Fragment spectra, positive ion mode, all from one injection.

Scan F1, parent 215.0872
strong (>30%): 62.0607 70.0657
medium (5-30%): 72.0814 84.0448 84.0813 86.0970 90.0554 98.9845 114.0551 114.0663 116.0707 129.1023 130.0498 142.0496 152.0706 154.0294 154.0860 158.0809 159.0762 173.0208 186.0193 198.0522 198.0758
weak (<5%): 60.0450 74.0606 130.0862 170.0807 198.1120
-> Low-mass fragments fit 114.0663 C4H8N3O+, 90.0554 C3H8NO2+, 86.0970 C5H12N+, 84.0813 C5H10N+, 84.0448 C4H6NO+, 72.0814 C4H10N+. Commonly read as 84.0813 (lysine or pipecolate immonium), though other structures fit. Formula: undetermined. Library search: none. tR 0.2 min.

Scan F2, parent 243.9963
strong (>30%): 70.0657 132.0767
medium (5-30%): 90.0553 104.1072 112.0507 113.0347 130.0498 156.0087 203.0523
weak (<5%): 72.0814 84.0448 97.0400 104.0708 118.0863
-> Formula: undetermined. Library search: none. tR 0.3 min.

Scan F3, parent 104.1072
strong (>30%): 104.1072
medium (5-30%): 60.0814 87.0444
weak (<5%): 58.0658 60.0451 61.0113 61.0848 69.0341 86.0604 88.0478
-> Ion formula C5H14NO+; adduct and structure open. tR 0.3 min.

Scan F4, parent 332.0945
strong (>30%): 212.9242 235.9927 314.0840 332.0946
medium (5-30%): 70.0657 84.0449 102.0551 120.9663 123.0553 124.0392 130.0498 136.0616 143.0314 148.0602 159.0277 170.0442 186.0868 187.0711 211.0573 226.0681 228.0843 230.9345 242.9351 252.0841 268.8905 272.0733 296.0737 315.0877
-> Ion formula C11H19NNaO9+; adduct and structure open. tR 0.3 min.

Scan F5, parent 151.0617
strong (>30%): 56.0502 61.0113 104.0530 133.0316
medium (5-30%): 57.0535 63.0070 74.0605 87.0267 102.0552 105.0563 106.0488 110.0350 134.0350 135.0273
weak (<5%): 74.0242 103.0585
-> Tentative composition C6H7N4O+. Much of the strong signal is not assigned to this ion. tR 0.3 min.

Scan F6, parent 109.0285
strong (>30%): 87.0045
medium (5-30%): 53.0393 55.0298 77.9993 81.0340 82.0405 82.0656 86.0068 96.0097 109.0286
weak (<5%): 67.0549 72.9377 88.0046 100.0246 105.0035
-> Ion formula C6H5O2+; adduct and structure open. Much of the strong signal is not assigned to this ion. tR 0.3 min.

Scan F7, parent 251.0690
strong (>30%): 112.0217 [C5H6NS+] 169.0605 [C7H9N2O3+ (loss of CH6O2S)]
medium (5-30%): 114.0373 [C5H8NS+] 125.0709 [C6H9N2O+] 170.0639 215.0481 [C8H11N2O3S+ (loss of 2 H2O)]
-> C8H15N2O5S+; most likely C8H14N2O5S as [M+H]+. No structure assigned. This scan alone may not settle the call. Confidence 0.89. tR 0.3 min.

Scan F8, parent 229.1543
strong (>30%): 229.1543 [precursor]
medium (5-30%): 70.0657 [C4H8N+ pyrrolinium (proline/pyrrolidine immonium)] 142.0861 [C7H12NO2+ (loss of C4H9NO)]
weak (<5%): 58.0658 [C3H8N+] 60.0815 [C3H10N+ protonated trimethylamine] 86.0605 [C4H8NO+] 86.0969 [C5H12N+] 98.0603 [C5H8NO+] 113.9639 114.0550 [C5H8NO2+] 124.0757 [C7H10NO+] 143.0893 170.0810 [C8H12NO3+ (loss of C3H9N)]
-> Likely Tmap, CC(C(=O)N1CCCC1C(=O)[O-])[N+](C)(C)C (C11H21N2O3, [M]+). Class: Carboxylic acids and derivatives. Confidence 0.70. tR 0.4 min.
Possible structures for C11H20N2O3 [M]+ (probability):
  Tmap, CC(C(=O)N1CCCC1C(=O)[O-])[N+](C)(C)C, p=70%
  not listed, p=30%

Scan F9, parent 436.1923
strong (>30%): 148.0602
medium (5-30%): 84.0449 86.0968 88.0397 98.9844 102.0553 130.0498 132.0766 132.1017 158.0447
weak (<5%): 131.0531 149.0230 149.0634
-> Low-mass fragments fit 132.1017 C6H14NO2+, 130.0498 C5H8NO3+, 102.0553 C4H8NO2+, 88.0397 C3H6NO2+, 86.0968 C5H12N+, 84.0449 C4H6NO+. Formula candidates: C17H30N3O10+ (score 0.41, explains 79%). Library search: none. tR 0.4 min.

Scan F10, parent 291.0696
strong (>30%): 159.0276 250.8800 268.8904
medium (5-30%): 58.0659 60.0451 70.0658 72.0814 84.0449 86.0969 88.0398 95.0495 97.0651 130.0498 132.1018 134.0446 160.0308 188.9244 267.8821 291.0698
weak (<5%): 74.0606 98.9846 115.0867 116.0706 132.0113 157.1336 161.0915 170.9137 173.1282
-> [M+Na]+ of C10H12N4O5; best candidate, uncertain: Inosine, O=c1nc[nH]c2c1ncn2C1OC(CO)C(O)C1O. tR 0.4 min.

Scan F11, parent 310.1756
strong (>30%): 70.0657 [C4H8N+] 213.1231 [C10H17N2O3+ (loss of C5H7NO)] 310.1756 [precursor]
medium (5-30%): 98.0604 [C5H8NO+] 116.0707 [C5H10NO2+] 126.0550 [C6H8NO2+] 167.1178 [C9H15N2O+] 188.0011 190.0168 195.1126 [C10H15N2O2+] 214.1267 274.0914 292.0478
weak (<5%): 121.0286 132.0112 292.1022
-> [M+H]+ of C15H23N3O4; probably Pro-Pro-Pro, O=C(O)C1CCCN1C(=O)C1CCCN1C(=O)C1CCCN1 or a near isomer. Class: Polypeptides. Confidence 0.76. tR 0.4 min.
Possible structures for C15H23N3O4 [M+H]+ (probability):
  Pro-Pro-Pro, O=C(O)C1CCCN1C(=O)C1CCCN1C(=O)C1CCCN1, p=76%
  not listed, p=24%

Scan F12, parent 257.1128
strong (>30%): 104.1072 [C5H14NO+] 127.0502 [C5H7N2O2+] 257.1122 [precursor]
medium (5-30%): 70.0657 [C4H8N+] 84.0448 [C4H6NO+] 84.0813 [C5H10N+] 86.0969 [C5H12N+] 108.0446 [C6H6NO+] 124.9998 125.0597 [C7H9O2+] 125.0709 [C6H9N2O+] 200.0912 [C9H14NO4+ (loss of C2H3NO)] 215.9115 240.0861 [C11H14NO5+ (loss of NH3)]
weak (<5%): 69.0706 85.0289 [C4H5O2+] 97.0287 105.1107 111.0806 129.1023 [C6H13N2O+] 144.0653 170.9137 172.9530 178.0865 184.0733 221.0999 238.9288 241.0899
-> [M+H]+ of C11H16N2O5; best candidate, uncertain: 1-(beta-Ribofuranosyl)-1,4-dihydronicotinamide, NC(=O)C1=CN(C2OC(CO)C(O)C2O)C=CC1. Confidence 0.58. tR 0.4 min.
Possible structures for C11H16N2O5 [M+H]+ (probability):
  1-(beta-Ribofuranosyl)-1,4-dihydronicotinamide, NC(=O)C1=CN(C2OC(CO)C(O)C2O)C=CC1, p=58%
  not listed, p=42%

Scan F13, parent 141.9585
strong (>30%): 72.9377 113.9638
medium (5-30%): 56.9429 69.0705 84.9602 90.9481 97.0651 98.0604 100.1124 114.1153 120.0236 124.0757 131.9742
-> Reads as inorganic or metal-containing ion. Confidence 0.80. tR 0.4 min.

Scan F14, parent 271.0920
strong (>30%): 139.0500 [C6H7N2O2+] 152.0704 [C8H10NO2+]
medium (5-30%): 70.0657 [C4H8N+] 72.0814 [C4H10N+] 84.0813 [C5H10N+] 85.0289 [C4H5O2+] 86.0969 [C5H12N+] 97.0288 [C5H5O2+] 98.9845 115.0390 [C5H7O3+] 129.1023 134.0599 [C8H8NO+] 137.0457 138.0490 140.0341 [C6H6NO3+] 140.0535 150.0550 [C8H8NO2+] 157.9897 175.1188 176.0941 [C10H12N2O+•] 203.9953 217.9744 219.0760 227.0845 237.0867
weak (<5%): 69.0341 [C4H5O+] 93.0338 [C6H5O+] 110.0715
-> C11H15N2O6+; most likely C11H14N2O6 as [M+H]+. No structure assigned. Confidence 0.79. tR 0.4 min.
Possible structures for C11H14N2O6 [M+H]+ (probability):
  1 Beta-ribofuranosylpyridin-4-one 3-carboxamide, NC(=O)c1cn(C2OC(CO)C(O)C2O)ccc1=O, p=13%
  not listed, p=87%

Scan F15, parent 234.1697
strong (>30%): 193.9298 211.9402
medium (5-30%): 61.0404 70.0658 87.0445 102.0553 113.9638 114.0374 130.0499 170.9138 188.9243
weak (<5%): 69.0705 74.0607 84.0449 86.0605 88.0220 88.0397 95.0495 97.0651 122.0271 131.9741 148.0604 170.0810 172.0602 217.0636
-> Tentative composition C11H24NO4+. This scan alone may not settle the call. Much of the strong signal is not assigned to this ion. tR 0.4 min.

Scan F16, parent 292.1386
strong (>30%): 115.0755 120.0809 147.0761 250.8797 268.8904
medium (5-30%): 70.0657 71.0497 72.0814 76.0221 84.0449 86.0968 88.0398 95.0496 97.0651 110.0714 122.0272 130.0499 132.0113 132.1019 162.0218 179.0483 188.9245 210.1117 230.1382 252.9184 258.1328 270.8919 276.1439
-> Ion formula C12H22NO7+; adduct and structure open. tR 0.5 min.

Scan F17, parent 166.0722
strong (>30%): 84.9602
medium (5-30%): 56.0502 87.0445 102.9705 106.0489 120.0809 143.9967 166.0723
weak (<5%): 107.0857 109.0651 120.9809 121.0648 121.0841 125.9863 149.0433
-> Tentative composition C6H8N5O+. The call may need more than this one scan. Much of the strong signal is not assigned to this ion. tR 0.5 min.

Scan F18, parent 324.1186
strong (>30%): 112.0507 [C4H6N3O+] 192.0764 [C9H10N3O2+] 194.1032
medium (5-30%): 60.0451 [C2H6NO+] 70.0657 [C4H8N+] 84.0449 [C4H6NO+] 85.0289 [C4H5O2+] 86.0968 [C5H12N+] 97.0287 [C5H5O2+] 117.0660 [C4H9N2O2+] 136.0755 [C8H10NO+] 145.0605 [C5H9N2O3+] 165.0544 [C9H9O3+] 182.0809 [C9H12NO3+] 193.0802 213.0154 [C7H5N2O6+] 239.1026 [C11H15N2O4+ (loss of C3H3NO2)] 290.1047
weak (<5%): 84.0812 [C5H10N+] 98.9844 104.1072 148.9146 151.0388 193.0965 198.0758 206.2168 227.0656 284.9431
-> C14H18N3O6+; most likely C14H17N3O6 as [M+H]+. No structure assigned. Confidence 0.88. tR 0.5 min.
Possible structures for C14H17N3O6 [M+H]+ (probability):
  C#CCCC(=O)Nc1ccn(C2OC(CO)C(O)C2O)c(=O)n1 (in silico), p=19%
  not listed, p=81%

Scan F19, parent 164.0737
strong (>30%): 56.0502 [C3H6N+] 104.0531 [C4H10NS+ (loss of C2H4O2)] 120.0808
medium (5-30%): 61.0113 [C2H5S+] 87.0268 [C4H7S+ (loss of C2H7NO2)] 88.0396 [C3H6NO2+ (loss of C3H8S)] 116.0707 [C5H10NO2+ (loss of CH4S)] 147.0472 [C6H11O2S+ (loss of NH3)]
weak (<5%): 103.0545 105.0564 120.9661 131.0490 164.0741 [precursor]
-> Ion formula C6H14NO2S+; adduct and structure open. Confidence 1.00. tR 0.5 min.

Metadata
Organism: Homo sapiens
Acquired on: Q Exactive
Study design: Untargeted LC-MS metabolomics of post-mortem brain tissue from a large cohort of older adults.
Material: brain tissue
Dataset: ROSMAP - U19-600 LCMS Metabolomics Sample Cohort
Keywords: brain
